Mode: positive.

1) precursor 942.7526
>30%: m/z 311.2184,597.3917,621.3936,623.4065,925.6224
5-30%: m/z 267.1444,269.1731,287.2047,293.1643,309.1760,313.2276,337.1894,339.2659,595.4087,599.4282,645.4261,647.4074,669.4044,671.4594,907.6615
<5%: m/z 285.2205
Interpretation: Ion formula probably C59H101NNaO6+. This ion alone may not settle the call. Much of the strong signal is not assigned to this ion. Observed at 1307 s.

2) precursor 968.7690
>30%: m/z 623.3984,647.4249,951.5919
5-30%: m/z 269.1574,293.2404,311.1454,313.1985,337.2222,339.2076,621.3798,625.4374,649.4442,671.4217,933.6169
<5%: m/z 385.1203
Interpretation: Ion formula probably C63H102NO6+. Much of the strong signal is not assigned to this ion. Observed at 1315 s.

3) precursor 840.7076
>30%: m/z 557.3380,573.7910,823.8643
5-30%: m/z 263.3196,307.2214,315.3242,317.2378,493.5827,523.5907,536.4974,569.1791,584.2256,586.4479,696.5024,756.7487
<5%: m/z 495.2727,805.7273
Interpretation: Ion formula probably C53H94NO6+. This scan alone may not settle the call. Much of the strong signal is not assigned to this ion. Observed at 1267 s.

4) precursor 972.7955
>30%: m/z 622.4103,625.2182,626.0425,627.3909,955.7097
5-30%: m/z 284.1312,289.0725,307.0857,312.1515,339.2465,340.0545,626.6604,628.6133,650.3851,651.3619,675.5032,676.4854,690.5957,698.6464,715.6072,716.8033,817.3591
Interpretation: Ion formula probably C63H106NO6+. This scan alone may not settle the call. Much of the strong signal is not assigned to this ion. Observed at 1356 s.

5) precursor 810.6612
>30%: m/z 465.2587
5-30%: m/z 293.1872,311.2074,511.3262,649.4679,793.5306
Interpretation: Ion formula probably C49H89NNaO6+. This ion alone may not settle the call. Much of the strong signal is not assigned to this ion. Observed at 1213 s.

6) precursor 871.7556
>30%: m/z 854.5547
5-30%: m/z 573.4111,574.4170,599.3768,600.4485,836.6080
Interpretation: Ion formula probably C55H100NO6+. What was isolated is the M+1 isotope of that ion. Observed at 1362 s.

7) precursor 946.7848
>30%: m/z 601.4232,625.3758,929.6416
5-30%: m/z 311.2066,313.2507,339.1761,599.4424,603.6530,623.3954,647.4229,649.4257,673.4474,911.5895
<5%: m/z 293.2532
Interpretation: Ion formula probably C61H104NO6+. Much of the strong signal is not assigned to this ion. Observed at 1396 s.

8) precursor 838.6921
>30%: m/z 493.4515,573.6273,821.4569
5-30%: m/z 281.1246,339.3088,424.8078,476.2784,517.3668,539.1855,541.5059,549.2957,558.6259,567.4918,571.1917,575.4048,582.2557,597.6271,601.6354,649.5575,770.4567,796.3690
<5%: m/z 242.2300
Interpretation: Ion formula probably C53H92NO6+. This scan alone may not settle the call. Observed at 1271 s.

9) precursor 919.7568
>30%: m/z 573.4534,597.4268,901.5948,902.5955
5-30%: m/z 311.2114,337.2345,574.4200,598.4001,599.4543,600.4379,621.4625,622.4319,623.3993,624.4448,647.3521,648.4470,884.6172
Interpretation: Ion formula probably C59H100NO6+. What was isolated is the M+1 isotope of that ion. Observed at 1315 s.

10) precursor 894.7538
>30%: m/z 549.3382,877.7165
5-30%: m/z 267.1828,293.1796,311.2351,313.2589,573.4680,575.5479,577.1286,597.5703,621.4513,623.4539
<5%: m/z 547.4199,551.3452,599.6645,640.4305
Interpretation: Ion formula probably C57H100NO6+. Much of the strong signal is not assigned to this ion. Observed at 1388 s.

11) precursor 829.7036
>30%: m/z 573.4095 [C35H57O6+],811.7485
5-30%: m/z 313.3914,499.3859,517.4432 [C30H61O6+],547.4217,572.5864,575.4415 [C34H59N2O5+],601.6008 [C40H77N2O+]
Interpretation: Ion formula probably C51H93N2O6+. This ion alone may not settle the call. Observed at 1273 s.

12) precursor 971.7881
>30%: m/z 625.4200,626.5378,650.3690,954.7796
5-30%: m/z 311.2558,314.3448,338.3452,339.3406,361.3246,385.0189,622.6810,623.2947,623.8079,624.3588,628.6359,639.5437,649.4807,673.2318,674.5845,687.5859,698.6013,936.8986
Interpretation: Ion formula probably C63H104NO6+. What was isolated is the M+1 isotope of that ion. Observed at 1345 s.

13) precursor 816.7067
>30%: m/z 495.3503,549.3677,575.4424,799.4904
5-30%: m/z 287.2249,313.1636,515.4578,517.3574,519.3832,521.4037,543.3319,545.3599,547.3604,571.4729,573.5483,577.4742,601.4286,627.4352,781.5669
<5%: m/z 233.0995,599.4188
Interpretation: Ion formula probably C51H94NO6+. Much of the strong signal is not assigned to this ion. Observed at 1346 s.

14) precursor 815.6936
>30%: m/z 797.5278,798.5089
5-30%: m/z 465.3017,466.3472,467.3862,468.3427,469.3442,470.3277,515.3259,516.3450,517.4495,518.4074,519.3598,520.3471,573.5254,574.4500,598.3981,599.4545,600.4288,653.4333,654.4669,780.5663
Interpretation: Ion formula probably C51H92NO6+. What was isolated is the M+1 isotope of that ion. Observed at 1274 s.

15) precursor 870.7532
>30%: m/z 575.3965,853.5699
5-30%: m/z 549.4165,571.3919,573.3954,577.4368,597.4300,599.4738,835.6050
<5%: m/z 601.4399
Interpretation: Ion formula probably C55H100NO6+. Much of the strong signal is not assigned to this ion. Observed at 1398 s.

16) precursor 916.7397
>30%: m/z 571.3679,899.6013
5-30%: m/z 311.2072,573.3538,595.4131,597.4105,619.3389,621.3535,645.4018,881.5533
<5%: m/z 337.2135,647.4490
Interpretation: Ion formula probably C59H98NO6+. This scan alone may not settle the call. Much of the strong signal is not assigned to this ion. Observed at 1288 s.

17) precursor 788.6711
>30%: m/z 439.2964,440.3103,465.3643,466.3285,626.4415,770.4417,771.5261
5-30%: m/z 287.1851 [C15H27O5+],288.1743 [C21H22N+],295.2139,296.1807,313.2058,314.2404,467.2990,487.3390,488.3717 [C30H50NO4+],489.3597 [C30H49O5+],513.4170 [C30H57O6+],514.3635,625.4407,627.4581,753.5892
Interpretation: Ion formula probably C49H90NO6+. This scan alone may not settle the call. Observed at 1256 s.

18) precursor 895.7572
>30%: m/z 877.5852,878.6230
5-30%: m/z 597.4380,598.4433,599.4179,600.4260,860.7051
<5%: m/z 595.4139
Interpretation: Ion formula probably C57H100NO6+. What was isolated is the M+1 isotope of that ion. Observed at 1330 s.

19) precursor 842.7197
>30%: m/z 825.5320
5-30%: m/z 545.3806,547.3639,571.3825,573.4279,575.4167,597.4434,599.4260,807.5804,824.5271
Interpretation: Ion formula probably C51H97NNaO6+. This ion alone may not settle the call. Much of the strong signal is not assigned to this ion. Observed at 1320 s.

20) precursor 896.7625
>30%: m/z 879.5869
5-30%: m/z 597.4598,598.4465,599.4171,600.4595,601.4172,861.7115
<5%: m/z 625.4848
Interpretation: Ion formula probably C57H102NO6+. This scan alone may not settle the call. Much of the strong signal is not assigned to this ion. Observed at 1337 s.

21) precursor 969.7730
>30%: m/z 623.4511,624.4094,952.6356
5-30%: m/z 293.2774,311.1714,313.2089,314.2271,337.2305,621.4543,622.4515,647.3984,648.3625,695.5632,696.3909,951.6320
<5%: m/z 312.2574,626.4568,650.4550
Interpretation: Ion formula probably C63H102NO6+. What was isolated is the M+1 isotope of that ion. Observed at 1324 s.

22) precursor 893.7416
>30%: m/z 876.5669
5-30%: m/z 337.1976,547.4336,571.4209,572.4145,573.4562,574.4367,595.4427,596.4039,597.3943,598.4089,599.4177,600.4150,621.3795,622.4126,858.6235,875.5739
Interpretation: Ion formula probably C57H98NO6+. What was isolated is the M+1 isotope of that ion. Observed at 1307 s.

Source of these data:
Organism: Mus musculus
Mass spectrometer: LTQ-FT Thermo Scientific
Preparation in this study: Lipid droplets isolated from mouse liver, lipids extracted, diluted 1:50 for TG and 1:3 for phospholipids; reverse-phase C18 UHPLC (Hypersil GOLD) with positive ESI on LTQ-FT Ultra.
Run details: material: hepatocyte lipid droplets; method: phospholipid positive mode LC-MS, FT-ICR; genotype: wild type; treatment: fed high-fat diet
Title: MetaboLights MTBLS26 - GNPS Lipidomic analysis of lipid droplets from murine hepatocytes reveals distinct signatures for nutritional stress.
